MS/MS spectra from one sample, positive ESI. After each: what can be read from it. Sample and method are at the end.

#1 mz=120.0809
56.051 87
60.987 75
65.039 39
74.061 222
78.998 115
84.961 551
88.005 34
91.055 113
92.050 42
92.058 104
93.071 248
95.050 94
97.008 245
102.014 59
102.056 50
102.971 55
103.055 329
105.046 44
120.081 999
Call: Ion formula C8H10N+; adduct and structure open. It comes off at 553 s.

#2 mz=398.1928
70.066 36
86.097 32
110.072 43 C5H8N3+
316.166 67 C17H22N3O3+ loss of CH6O4
317.150 37
318.182 31
334.177 173 C17H24N3O4+ loss of CH2O2 + H2O
337.177 44 C17H25N2O5+ loss of CH3NO2
352.187 999 C17H26N3O5+ loss of CH2O2
353.193 49
354.203 37
380.180 35
398.192 726 C18H28N3O7+ precursor
Call: Ion formula probably C18H28N3O7+. It comes off at 553 s.

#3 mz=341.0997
70.066 39
86.097 30
120.045 72 C7H6NO+
176.057 305 C7H6N5O+
183.150 36
267.100 63 C13H11N6O+ loss of C2H2O3
269.115 69 C13H13N6O+ loss of C2O3
295.094 663 C14H11N6O2+ loss of CH2O2
313.105 999 C14H13N6O3+ loss of CO
314.108 30
341.100 157 C15H13N6O4+ precursor
Call: Tentatively Nc1nc2ncc(CN(C=O)c3ccc(C(=O)O)cc3)nc2c(=O)[nH]1 (C15H12N6O4, [M+H]+). It comes off at 553 s.
Ranked candidates for C15H12N6O4 [M+H]+: Nc1nc2ncc(CN(C=O)c3ccc(C(=O)O)cc3)nc2c(=O)[nH]1, p=56% | Nc1nc2ncc(CNc3ccc(C(=O)C(=O)O)cc3)nc2c(=O)[nH]1, p=5% | other, p=39%

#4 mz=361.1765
70.066 106 C4H8N+
71.069 10
72.082 40 C4H10N+
74.061 10 C3H8NO+
84.082 29 C5H10N+
86.097 82 C5H12N+
87.100 18
97.077 34 C5H9N2+
110.072 82
116.071 58 C5H10NO2+
120.081 44 C8H10N+
123.045 15 C7H7O2+
123.080 39
124.087 104
129.103 13 C6H13N2O+
130.087 10 C6H12NO2+
132.081 13 C9H10N+
147.044 11 C9H7O2+
165.055 16 C9H9O3+
188.072 34 C11H10NO2+
197.129 175 C10H17N2O2+
200.140 24
201.143 27
205.098 15 C11H13N2O2+
213.124 34 C10H17N2O3+
214.128 12
215.140 11 C10H19N2O3+
216.114 14
217.135 37 C13H17N2O+
218.138 18
245.130 13 C14H17N2O2+
247.146 14 C14H19N2O2+
261.124 26 C14H17N2O3+
262.119 17
263.140 10 C14H19N2O3+ loss of C5H6O2
361.176 999 C19H25N2O5+ precursor
Call: Ion formula probably C19H25N2O5+. This ion alone may not settle the call. It comes off at 553 s.

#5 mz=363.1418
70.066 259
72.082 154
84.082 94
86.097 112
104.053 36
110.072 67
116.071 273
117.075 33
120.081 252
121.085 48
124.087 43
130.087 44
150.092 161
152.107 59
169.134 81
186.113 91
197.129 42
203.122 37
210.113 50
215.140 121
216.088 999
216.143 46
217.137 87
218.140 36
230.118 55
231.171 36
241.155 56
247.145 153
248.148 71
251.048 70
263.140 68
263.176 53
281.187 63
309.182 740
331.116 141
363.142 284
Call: Neutral losses: CH4O to 331.116. Low-mass fragments fit 120.081 C8H10N+, 116.071 C5H10NO2+, 86.097 C5H12N+, 84.082 C5H10N+, 72.082 C4H10N+, 70.066 C4H8N+. It comes off at 553 s.

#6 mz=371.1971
60.082 643 C3H10N+
70.066 676 C4H8N+
72.082 432 C4H10N+
73.048 384
84.045 112 C4H6NO+
84.082 679 C5H10N+
86.097 570 C5H12N+
87.056 698 C3H7N2O+
91.058 419
107.050 367 C7H7O+
110.072 268
114.092 601 C6H12NO+
116.071 999 C5H10NO2+
120.081 405 C8H10N+
121.065 606 C8H9O+
128.071 95 C6H10NO2+
129.103 123 C6H13N2O+
130.066 99 C9H8N+
130.087 165 C6H12NO2+
136.076 96 C8H10NO+
142.087 313 C7H12NO2+
146.060 450 C9H8NO+
147.044 155 C9H7O2+
164.071 94 C9H10NO2+
171.077 165 C7H11N2O3+
185.093 222 C8H13N2O3+
192.066 198 C10H10NO3+
195.077 314 C9H11N2O3+
196.061 529 C9H10NO4+
206.082 382 C11H12NO3+
212.104 99
213.088 316 C9H13N2O4+
270.113 107 C16H16NO3+
284.129 175 C17H18NO3+ loss of C4H9NO
285.011 378
312.124 100 C18H18NO4+ loss of C3H9N
Call: Ion C21H27N2O4+, likely [M]+ of C21H27N2O4; structure open. This scan alone may not settle the call. It comes off at 554 s.
Ranked candidates for C21H27N2O4 [M]+: C[N+](C)(C)C(Cc1ccc(O)cc1)C(=O)NC(Cc1ccccc1)C(=O)O (in silico), p=18% | other, p=82%

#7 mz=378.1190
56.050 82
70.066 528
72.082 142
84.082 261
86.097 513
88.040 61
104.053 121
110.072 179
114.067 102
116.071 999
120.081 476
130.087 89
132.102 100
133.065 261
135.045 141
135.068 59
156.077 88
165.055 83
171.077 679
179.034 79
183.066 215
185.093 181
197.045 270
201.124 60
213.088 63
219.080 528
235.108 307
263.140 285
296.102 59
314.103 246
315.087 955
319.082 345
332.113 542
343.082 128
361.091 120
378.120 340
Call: Neutral losses: H2O + NH3 to 343.082, CH2O2 + H2O to 314.103. Low-mass fragments fit 171.077 C7H11N2O3+, 156.077 C6H10N3O2+, 120.081 C8H10N+, 116.071 C5H10NO2+, 114.067 C4H8N3O+, 88.040 C3H6NO2+, 86.097 C5H12N+, 84.082 C5H10N+, 72.082 C4H10N+, 70.066 C4H8N+, 56.050 C3H6N+. It comes off at 555 s.

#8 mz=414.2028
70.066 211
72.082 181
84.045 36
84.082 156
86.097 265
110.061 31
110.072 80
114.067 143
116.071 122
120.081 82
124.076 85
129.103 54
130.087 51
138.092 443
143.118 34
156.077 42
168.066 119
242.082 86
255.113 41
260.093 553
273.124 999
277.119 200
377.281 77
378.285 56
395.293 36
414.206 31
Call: Low-mass fragments fit 120.081 C8H10N+, 116.071 C5H10NO2+, 86.097 C5H12N+, 84.082 C5H10N+, 72.082 C4H10N+, 70.066 C4H8N+. Candidate ion formulas, none certain: C22H28N3O5+, score 0.44. It comes off at 555 s.

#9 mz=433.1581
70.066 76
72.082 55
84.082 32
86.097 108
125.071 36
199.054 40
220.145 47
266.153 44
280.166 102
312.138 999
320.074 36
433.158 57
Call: Low-mass fragments fit 86.097 C5H12N+, 72.082 C4H10N+, 70.066 C4H8N+. It comes off at 556 s.

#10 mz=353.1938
60.057 41
70.066 116 C4H8N+
72.082 106 C4H10N+
84.082 161 C5H10N+
86.097 133 C5H12N+
110.072 60 C5H8N3+
113.071 30
114.067 33
116.071 100 C5H10NO2+
120.081 66 C8H10N+
129.103 32
130.087 57 C6H12NO2+
136.076 239 C8H10NO+
137.080 53
139.051 39 C6H7N2O2+
146.060 67 C9H8NO+
159.092 31
180.077 38 C8H10N3O2+
181.062 29
182.082 27
188.071 188 C11H10NO2+
189.075 72
205.073 61 C9H9N4O2+
205.098 32
240.110 389 C9H14N5O3+
248.140 792 C13H18N3O2+
276.135 81 C14H18N3O3+ loss of CH7N3O
290.161 34
294.146 909 C14H20N3O4+ loss of CH5N3
317.115 29
335.128 41
336.166 60
353.194 999 C15H25N6O4+ precursor
Call: Ion formula probably C15H25N6O4+. It comes off at 556 s.

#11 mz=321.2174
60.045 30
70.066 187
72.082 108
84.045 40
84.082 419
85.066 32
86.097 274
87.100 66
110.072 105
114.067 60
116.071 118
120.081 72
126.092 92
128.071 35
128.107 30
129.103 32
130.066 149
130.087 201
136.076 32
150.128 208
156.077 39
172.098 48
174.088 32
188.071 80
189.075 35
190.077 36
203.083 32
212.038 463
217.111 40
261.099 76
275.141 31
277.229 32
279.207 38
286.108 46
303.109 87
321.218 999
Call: Low-mass fragments fit 150.128 C10H16N+, 130.066 C9H8N+, 128.071 C6H10NO2+, 120.081 C8H10N+, 116.071 C5H10NO2+, 86.097 C5H12N+, 85.066 C5H9O+, 84.082 C5H10N+, 84.045 C4H6NO+, 72.082 C4H10N+, 70.066 C4H8N+, 60.045 C2H6NO+. It comes off at 556 s.

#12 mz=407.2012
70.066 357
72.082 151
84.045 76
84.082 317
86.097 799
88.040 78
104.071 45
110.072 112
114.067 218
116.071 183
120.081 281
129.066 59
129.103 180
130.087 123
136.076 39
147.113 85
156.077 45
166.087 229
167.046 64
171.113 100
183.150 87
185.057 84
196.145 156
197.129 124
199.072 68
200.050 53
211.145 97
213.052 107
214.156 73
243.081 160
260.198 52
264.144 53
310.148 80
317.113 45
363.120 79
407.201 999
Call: Low-mass fragments fit 156.077 C6H10N3O2+, 147.113 C6H15N2O2+, 129.066 C5H9N2O2+, 120.081 C8H10N+, 116.071 C5H10NO2+, 104.071 C4H10NO2+, 88.040 C3H6NO2+, 86.097 C5H12N+, 84.082 C5H10N+, 84.045 C4H6NO+, 72.082 C4H10N+, 70.066 C4H8N+. It comes off at 557 s.

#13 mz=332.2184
60.045 33
70.066 155 C4H8N+
72.082 111 C4H10N+
84.045 34
84.082 223 C5H10N+
86.097 385 C5H12N+
87.056 39
107.050 31
110.072 72 C5H8N3+
116.071 167 C5H10NO2+
120.081 84 C8H10N+
125.071 38
130.087 63 C6H12NO2+
132.102 66 C6H14NO2+
136.088 46 C7H10N3+
151.112 119 C10H15O+
156.077 39
173.129 999 C8H17N2O2+
174.095 50
182.093 358 C8H12N3O2+
190.123 348 C12H16NO+
191.082 31
196.061 39
201.124 129 C9H17N2O3+
272.188 34
314.151 46
Call: Ion C15H30N3O5+, likely [M+H]+ of C15H29N3O5; structure open. It comes off at 557 s.
Ranked candidates for C15H29N3O5 [M+H]+: Ser-Leu-Leu, CC(C)CC(NC(=O)C(CC(C)C)NC(=O)C(N)CO)C(=O)O, p=21% | Ser-Ile-Ile, CCC(C)C(NC(=O)C(NC(=O)C(N)CO)C(C)CC)C(=O)O, p=15% | Ser-Ile-Leu, CCC(C)C(NC(=O)C(N)CO)C(=O)NC(CC(C)C)C(=O)O, p=10% | Ser-Leu-Ile, CCC(C)C(NC(=O)C(CC(C)C)NC(=O)C(N)CO)C(=O)O, p=5% | other, p=49%

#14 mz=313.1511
70.066 54 C4H8N+
72.082 38
84.082 77 C5H10N+
86.097 114 C5H12N+
110.072 33
116.071 42 C5H10NO2+
154.062 46 C6H8N3O2+
200.067 70 C7H10N3O4+
221.140 381
267.146 999 C12H19N4O3+ loss of CH2O2
268.150 36
313.151 227 C13H21N4O5+ precursor
Call: Ion formula probably C13H21N4O5+. Class: Carboxylic acids and derivatives. It comes off at 557 s.

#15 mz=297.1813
56.051 11 C3H6N+
70.066 51 C4H8N+
72.082 26 C4H10N+
82.066 16 C5H8N+
84.082 101 C5H10N+
86.097 46 C5H12N+
97.077 14 C5H9N2+
104.054 23
110.072 27
112.113 22 C7H14N+
114.067 10
116.071 35 C5H10NO2+
120.081 26 C8H10N+
129.139 24 C7H17N2+
130.087 41 C6H12NO2+
134.097 93 C9H12N+
148.113 137 C10H14N+
156.078 10
166.062 32
166.086 11
179.155 18 C11H19N2+
180.078 35
190.123 31 C12H16NO+
197.129 101 C10H17N2O2+
207.150 17 C12H19N2O+ loss of C3H6O3
208.073 12
211.145 130 C11H19N2O2+ loss of C4H6O2
216.103 14 C13H14NO2+ loss of C2H11NO2
223.144 12
233.129 16 C13H17N2O2+ loss of C2H8O2
251.148 32
253.156 32 C13H21N2O3+ loss of C2H4O
261.126 10
279.135 37
279.171 13 C15H23N2O3+ loss of H2O
297.181 999 C15H25N2O4+ precursor
Call: Ion formula probably C15H25N2O4+. It comes off at 557 s.

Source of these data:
Sample origin: Mus musculus
Acquired on: Q-Exactive
Study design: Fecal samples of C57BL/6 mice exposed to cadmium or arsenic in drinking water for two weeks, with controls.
Material: feces
Medium: drinking water
Method: nanoLC Q-Exactive positive DDA
Time: 2 weeks exposure
Strain: C57BL/6
Study: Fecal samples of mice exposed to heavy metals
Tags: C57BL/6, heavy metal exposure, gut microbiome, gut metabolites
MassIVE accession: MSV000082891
